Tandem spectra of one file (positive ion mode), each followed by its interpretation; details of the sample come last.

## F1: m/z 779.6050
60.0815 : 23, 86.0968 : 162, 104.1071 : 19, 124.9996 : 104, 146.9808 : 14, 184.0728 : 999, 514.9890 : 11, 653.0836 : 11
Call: A weak lead: SM 40:5;O2, C45H83N2O6P, [M+H]+. (p = 0.65). Observed at 603 s.
Peaks:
  184.0728 C5H15NO4P+
  124.9996 C2H6O4P+
  86.0968 C5H12N+

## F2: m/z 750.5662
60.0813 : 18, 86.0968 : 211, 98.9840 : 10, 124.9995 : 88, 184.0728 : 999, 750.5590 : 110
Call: Composition C40H81NO9P+; not identified further. Likely class: Glycerophospholipids. (p = 1.00). Observed at 616 s.
Peaks:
  750.5590 C40H81NO9P+ (precursor)
  184.0728 C5H15NO4P+
  124.9995 C2H6O4P+
  86.0968 C5H12N+

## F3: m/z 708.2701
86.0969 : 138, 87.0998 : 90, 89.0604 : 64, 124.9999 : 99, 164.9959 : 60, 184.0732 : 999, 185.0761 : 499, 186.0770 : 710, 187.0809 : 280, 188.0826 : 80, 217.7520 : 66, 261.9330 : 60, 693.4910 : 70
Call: Fragments with one fitting formula: 89.0604 C4H9O2+, 86.0969 C5H12N+. Observed at 632 s.

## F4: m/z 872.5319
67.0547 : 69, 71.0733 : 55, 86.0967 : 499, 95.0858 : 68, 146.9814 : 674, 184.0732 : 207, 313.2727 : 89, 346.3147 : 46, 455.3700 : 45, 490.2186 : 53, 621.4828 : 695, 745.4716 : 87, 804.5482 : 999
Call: Fragments with one fitting formula: 95.0858 C7H11+, 86.0967 C5H12N+, 67.0547 C5H7+. Observed at 636 s.

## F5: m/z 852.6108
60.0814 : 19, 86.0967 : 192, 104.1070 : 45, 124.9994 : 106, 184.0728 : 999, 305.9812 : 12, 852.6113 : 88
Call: Probably PC 40:5;O, C48H86NO9P, as [M+H]+. (p = 0.74). Observed at 636 s.
Peaks:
  852.6113 C48H87NO9P+ (precursor)
  184.0728 C5H15NO4P+
  124.9994 C2H6O4P+
  104.1070 C5H14NO+
  86.0967 C5H12N+

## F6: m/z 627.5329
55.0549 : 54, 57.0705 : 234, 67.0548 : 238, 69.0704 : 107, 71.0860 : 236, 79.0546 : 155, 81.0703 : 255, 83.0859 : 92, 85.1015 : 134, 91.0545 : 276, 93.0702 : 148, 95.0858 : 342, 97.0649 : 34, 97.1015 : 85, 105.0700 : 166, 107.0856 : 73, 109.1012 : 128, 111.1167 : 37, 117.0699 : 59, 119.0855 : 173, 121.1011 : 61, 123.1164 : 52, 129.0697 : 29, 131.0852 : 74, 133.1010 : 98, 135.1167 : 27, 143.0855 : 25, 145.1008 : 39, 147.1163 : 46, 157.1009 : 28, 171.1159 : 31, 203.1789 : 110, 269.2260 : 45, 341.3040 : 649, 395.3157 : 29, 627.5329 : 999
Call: Ion formula probably C41H71O4+. Observed at 674 s.
Peaks:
  627.5329 C41H71O4+ (precursor)
  395.3157 C24H43O4+
  341.3040 C21H41O3+
  269.2260 C20H29+
  203.1789 C15H23+
  157.1009 C12H13+
  147.1163 C11H15+
  145.1008 C11H13+
  135.1167 C10H15+
  133.1010 C10H13+
  131.0852 C10H11+
  129.0697 C10H9+
  123.1164 C9H15+
  121.1011 C9H13+
  119.0855 C9H11+
  117.0699 C9H9+
  111.1167 C8H15+
  109.1012 C8H13+
  107.0856 C8H11+
  105.0700 C8H9+
  97.1015 C7H13+
  97.0649 C6H9O+
  95.0858 C7H11+
  93.0702 C7H9+
  91.0545 C7H7+
  85.1015 C6H13+
  83.0859 C6H11+
  81.0703 C6H9+
  79.0546 C6H7+
  71.0860 C5H11+
  69.0704 C5H9+
  67.0548 C5H7+
  57.0705 C4H9+
  55.0549 C4H7+

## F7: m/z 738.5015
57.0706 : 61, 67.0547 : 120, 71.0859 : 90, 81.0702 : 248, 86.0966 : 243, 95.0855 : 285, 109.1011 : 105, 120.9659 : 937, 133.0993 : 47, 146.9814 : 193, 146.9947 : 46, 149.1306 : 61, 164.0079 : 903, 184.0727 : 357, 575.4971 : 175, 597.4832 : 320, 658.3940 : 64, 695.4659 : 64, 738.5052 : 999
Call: Composition C39H74NNaO8P+; not identified further. Likely class: Glycerophospholipids. (p = 0.91). Observed at 680 s.
Peaks:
  738.5052 C39H74NNaO8P+ (precursor)
  164.0079 C2H8NNaO4P+
  146.9814 C2H5NaO4P+
  109.1011 C8H13+
  95.0855 C7H11+
  86.0966 C5H12N+
  81.0702 C6H9+
  71.0859 C5H11+
  67.0547 C5H7+
  57.0706 C4H9+

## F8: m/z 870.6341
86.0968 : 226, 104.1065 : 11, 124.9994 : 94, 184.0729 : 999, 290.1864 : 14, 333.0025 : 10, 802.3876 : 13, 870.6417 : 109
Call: Probably PC 44:7, C52H90NO8P, as [M+H-H2O]+. (p = 0.75). Observed at 686 s.
Peaks:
  870.6417 C52H89NO7P+ (precursor)
  184.0729 C5H15NO4P+
  124.9994 C2H6O4P+
  86.0968 C5H12N+

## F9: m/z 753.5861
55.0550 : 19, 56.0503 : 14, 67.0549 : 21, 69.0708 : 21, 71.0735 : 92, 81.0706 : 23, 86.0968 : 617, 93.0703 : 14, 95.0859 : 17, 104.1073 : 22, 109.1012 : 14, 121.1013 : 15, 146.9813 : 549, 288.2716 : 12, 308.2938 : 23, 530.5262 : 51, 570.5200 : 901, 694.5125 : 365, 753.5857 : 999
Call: Composition C41H83N2NaO6P+; not identified further. Likely class: Sphingolipids. (p = 0.98). Observed at 759 s.
Peaks:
  753.5857 C41H83N2NaO6P+ (precursor)
  694.5125 C38H74NNaO6P+
  530.5262 C34H69NNaO+
  146.9813 C2H5NaO4P+
  86.0968 C5H12N+

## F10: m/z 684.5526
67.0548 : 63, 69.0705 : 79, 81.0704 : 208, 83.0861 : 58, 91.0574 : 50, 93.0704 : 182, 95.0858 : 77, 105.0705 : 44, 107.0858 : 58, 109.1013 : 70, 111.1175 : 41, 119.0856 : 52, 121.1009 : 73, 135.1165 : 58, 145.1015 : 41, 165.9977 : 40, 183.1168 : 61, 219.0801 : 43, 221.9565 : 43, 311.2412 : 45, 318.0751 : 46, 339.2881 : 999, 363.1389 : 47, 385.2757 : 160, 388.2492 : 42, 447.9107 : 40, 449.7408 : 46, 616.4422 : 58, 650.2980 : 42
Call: Composition C43H74NO5+; not identified further. Observed at 759 s.

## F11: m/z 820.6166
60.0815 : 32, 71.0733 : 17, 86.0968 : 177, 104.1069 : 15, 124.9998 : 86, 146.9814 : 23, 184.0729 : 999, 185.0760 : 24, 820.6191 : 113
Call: Probably PC O-40:6, C48H86NO7P, as [M+H]+. (p = 0.74). Observed at 770 s.
Peaks:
  820.6191 C48H87NO7P+ (precursor)
  184.0729 C5H15NO4P+
  124.9998 C2H6O4P+
  86.0968 C5H12N+

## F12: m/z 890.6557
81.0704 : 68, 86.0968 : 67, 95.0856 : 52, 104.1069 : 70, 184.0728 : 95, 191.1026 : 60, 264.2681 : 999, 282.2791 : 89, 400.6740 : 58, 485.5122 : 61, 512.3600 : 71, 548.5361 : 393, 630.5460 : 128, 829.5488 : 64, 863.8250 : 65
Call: Fragments with one fitting formula: 104.1069 C5H14NO+, 95.0856 C7H11+, 86.0968 C5H12N+, 81.0704 C6H9+. Observed at 770 s.

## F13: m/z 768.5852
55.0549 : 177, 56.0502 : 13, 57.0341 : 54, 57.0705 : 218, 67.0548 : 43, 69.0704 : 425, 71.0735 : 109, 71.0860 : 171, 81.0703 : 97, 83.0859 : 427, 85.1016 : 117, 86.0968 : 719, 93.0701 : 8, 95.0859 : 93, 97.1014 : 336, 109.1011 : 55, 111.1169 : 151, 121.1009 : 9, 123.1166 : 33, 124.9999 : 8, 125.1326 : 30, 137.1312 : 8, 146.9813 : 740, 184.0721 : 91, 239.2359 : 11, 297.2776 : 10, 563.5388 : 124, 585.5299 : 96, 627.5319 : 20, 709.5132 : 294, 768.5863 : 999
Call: Ion formula probably C42H84NNaO7P+. Likely class: Glycerophospholipids. (p = 0.85). Observed at 803 s.
Peaks:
  768.5863 C42H84NNaO7P+ (precursor)
  709.5132 C39H75NaO7P+
  146.9813 C2H5NaO4P+
  125.1326 C9H17+
  123.1166 C9H15+
  111.1169 C8H15+
  109.1011 C8H13+
  97.1014 C7H13+
  95.0859 C7H11+
  86.0968 C5H12N+
  85.1016 C6H13+
  83.0859 C6H11+
  81.0703 C6H9+
  71.0860 C5H11+
  69.0704 C5H9+
  67.0548 C5H7+
  57.0705 C4H9+
  57.0341 C3H5O+
  55.0549 C4H7+

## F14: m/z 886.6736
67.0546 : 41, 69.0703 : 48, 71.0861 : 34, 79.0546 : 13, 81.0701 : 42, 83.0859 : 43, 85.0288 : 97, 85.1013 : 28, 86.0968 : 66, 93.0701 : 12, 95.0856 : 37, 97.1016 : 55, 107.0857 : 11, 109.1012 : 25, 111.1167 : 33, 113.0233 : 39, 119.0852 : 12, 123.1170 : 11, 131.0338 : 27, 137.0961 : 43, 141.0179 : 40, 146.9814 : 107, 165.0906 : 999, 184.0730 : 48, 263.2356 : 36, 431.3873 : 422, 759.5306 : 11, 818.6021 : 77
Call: Fragments with one fitting formula: 97.1016 C7H13+, 86.0968 C5H12N+, 85.0288 C4H5O2+. Observed at 807 s.

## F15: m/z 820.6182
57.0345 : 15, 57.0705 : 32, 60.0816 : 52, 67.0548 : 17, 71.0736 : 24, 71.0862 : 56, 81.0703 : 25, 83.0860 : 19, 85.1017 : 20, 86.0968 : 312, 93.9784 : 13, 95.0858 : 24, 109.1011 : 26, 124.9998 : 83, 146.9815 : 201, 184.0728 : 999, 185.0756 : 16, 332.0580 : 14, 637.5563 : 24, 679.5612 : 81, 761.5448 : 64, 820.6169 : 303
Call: Probably PC O-40:6, C48H86NO7P, as [M+H]+. (p = 0.74). Observed at 815 s.
Peaks:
  820.6169 C48H87NO7P+ (precursor)
  184.0728 C5H15NO4P+
  124.9998 C2H6O4P+
  86.0968 C5H12N+
  71.0862 C5H11+
  60.0816 C3H10N+

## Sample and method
Source: Homo sapiens
Instrument: Q-Exactive HF
Time: after training
Treatment: after mindfulness training
Data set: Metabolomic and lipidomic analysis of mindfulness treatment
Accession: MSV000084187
